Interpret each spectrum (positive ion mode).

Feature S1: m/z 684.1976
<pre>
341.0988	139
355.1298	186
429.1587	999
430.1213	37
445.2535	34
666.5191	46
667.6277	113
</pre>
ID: Likely siloxane background ion. This scan alone may not settle the call. Estimated probability 0.93. Retention time: 35.4 min.

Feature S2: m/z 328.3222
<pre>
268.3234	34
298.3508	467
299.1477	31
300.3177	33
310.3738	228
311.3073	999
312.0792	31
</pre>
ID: Best ion formula, uncertain: C20H42NO2+. Much of the strong signal is not assigned to this ion. Retention time: 35.4 min.

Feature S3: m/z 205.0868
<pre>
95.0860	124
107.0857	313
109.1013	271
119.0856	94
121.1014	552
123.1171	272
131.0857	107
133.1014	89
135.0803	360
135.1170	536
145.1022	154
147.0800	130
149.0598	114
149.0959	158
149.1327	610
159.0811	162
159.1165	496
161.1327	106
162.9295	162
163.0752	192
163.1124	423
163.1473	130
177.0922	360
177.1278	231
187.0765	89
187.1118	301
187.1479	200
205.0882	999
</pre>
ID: Ion formula C12H13O3+; adduct and structure open. This scan alone may not settle the call. Retention time: 35.5 min.

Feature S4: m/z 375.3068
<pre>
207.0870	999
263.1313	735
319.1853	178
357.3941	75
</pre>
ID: Best ion formula, uncertain: C28H39+. This scan alone may not settle the call. Much of the strong signal is not assigned to this ion. Retention time: 35.5 min.

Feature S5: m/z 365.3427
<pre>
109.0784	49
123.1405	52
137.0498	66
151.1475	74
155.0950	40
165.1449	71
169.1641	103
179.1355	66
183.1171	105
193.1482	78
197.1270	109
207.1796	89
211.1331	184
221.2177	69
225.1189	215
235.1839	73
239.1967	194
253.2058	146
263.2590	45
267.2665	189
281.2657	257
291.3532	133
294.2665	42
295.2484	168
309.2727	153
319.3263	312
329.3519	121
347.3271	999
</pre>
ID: Ion formula C24H45O2+; adduct and structure open. This scan alone may not settle the call. Much of the strong signal is not assigned to this ion. Retention time: 35.6 min.

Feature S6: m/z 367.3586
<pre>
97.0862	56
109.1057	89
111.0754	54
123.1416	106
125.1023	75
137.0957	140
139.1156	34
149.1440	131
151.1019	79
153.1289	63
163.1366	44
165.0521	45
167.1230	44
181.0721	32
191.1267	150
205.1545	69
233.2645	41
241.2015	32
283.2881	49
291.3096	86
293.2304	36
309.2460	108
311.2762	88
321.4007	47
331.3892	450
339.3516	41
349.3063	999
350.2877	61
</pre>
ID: Ion formula C24H47O2+; adduct and structure open. This scan alone may not settle the call. Much of the strong signal is not assigned to this ion. Retention time: 35.6 min.

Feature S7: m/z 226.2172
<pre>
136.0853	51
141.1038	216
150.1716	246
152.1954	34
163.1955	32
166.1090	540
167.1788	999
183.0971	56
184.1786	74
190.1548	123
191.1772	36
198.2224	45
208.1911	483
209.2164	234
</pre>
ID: Best ion formula, uncertain: C14H28NO+. Much of the strong signal is not assigned to this ion. Retention time: 35.6 min.

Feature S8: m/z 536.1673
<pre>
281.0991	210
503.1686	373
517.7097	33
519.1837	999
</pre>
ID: Likely siloxane background ion. This scan alone may not settle the call. Estimated probability 0.93. Retention time: 35.7 min.

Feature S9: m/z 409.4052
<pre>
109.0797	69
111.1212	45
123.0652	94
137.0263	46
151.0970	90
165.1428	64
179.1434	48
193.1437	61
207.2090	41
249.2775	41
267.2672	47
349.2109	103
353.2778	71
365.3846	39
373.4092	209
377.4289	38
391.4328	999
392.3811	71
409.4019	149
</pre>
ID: Ion formula C27H53O2+; adduct and structure open. This scan alone may not settle the call. Much of the strong signal is not assigned to this ion. Retention time: 35.8 min.

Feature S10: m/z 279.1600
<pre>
95.0856	38
109.1014	39
121.1012	34
123.1171	36
149.0235	999 (C8H5O3+)
261.1479	31
261.2213	39
</pre>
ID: [M+H]+ of C16H22O4; a weak lead is Dibutyl phthalate, CCCCOC(=O)c1ccccc1C(=O)OCCCC or something close to it. Likely class: Benzene and substituted derivatives. Estimated probability 0.50. Retention time: 35.8 min.
Chance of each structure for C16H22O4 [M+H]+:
Dibutyl phthalate, CCCCOC(=O)c1ccccc1C(=O)OCCCC: 50%
Diisobutyl phthalate, CC(C)COC(=O)c1ccccc1C(=O)OCC(C)C: 7%
MEHP, CCCCC(CC)COC(=O)c1ccccc1C(=O)O: 5%
none of these: 38%

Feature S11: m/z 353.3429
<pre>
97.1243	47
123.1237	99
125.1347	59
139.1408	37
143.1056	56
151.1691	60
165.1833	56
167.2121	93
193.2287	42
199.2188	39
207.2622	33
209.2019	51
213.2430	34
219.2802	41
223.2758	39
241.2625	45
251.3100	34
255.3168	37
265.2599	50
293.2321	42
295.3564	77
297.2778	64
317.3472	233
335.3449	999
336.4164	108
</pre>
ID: Best ion formula, uncertain: C23H45O2+. This scan alone may not settle the call. Retention time: 36.0 min.

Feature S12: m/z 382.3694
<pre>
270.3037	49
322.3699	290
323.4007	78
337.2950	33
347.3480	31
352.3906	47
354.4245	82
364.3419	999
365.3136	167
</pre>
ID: Best ion formula, uncertain: C24H48NO2+. This scan alone may not settle the call. Much of the strong signal is not assigned to this ion. Retention time: 36.0 min.

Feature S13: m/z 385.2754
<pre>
91.0545	466 (C7H7+)
93.0701	531 (C7H9+)
95.0858	347 (C7H11+)
105.0702	394 (C8H9+)
107.0858	304 (C8H11+)
109.1014	140 (C8H13+)
117.0701	304 (C9H9+)
119.0858	460 (C9H11+)
121.1015	255 (C9H13+)
129.0700	125 (C10H9+)
131.0858	402 (C10H11+)
133.1014	287 (C10H13+)
135.0804	79 (C9H11O+)
135.1169	120 (C10H15+)
143.0857	109 (C11H11+)
145.1013	274 (C11H13+)
147.1173	155 (C11H15+)
157.1017	118 (C12H13+)
159.1172	188 (C12H15+)
161.1327	98 (C12H17+)
171.1169	90 (C13H15+)
173.1325	106 (C13H17+)
298.3108	255
323.3311	553
324.3326	256
342.3377	188
343.3407	391
385.2762	999 (C25H37O3+ precursor)
</pre>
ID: Best ion formula, uncertain: C25H37O3+. Estimated probability 0.81. Retention time: 36.0 min.

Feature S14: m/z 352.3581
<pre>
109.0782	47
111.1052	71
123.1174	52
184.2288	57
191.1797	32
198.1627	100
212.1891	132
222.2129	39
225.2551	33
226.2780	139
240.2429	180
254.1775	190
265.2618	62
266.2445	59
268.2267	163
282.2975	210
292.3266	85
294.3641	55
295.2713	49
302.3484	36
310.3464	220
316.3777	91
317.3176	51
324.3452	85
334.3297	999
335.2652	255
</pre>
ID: Best ion formula, uncertain: C23H46NO+. This scan alone may not settle the call. Retention time: 36.1 min.

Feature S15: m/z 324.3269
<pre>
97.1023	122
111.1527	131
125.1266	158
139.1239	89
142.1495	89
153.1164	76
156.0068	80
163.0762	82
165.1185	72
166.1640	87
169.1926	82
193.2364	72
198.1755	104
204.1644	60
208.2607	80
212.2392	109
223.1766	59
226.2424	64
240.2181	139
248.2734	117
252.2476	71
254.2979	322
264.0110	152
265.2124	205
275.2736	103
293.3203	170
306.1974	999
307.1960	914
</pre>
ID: Low-mass fragments fit 97.1023 C7H13+. Retention time: 36.2 min.

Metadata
Species: Homo sapiens
Mass spectrometer: LTQ Orbitrap Velos
Preparation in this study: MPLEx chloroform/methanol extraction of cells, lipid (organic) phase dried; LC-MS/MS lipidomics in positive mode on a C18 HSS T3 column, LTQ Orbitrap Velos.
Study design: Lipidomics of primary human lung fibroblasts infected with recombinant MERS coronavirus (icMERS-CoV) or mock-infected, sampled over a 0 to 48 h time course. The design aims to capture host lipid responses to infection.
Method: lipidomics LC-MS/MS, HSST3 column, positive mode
Treatment: mock infection (control)
Material: primary lung fibroblasts
Time: 24 h
Data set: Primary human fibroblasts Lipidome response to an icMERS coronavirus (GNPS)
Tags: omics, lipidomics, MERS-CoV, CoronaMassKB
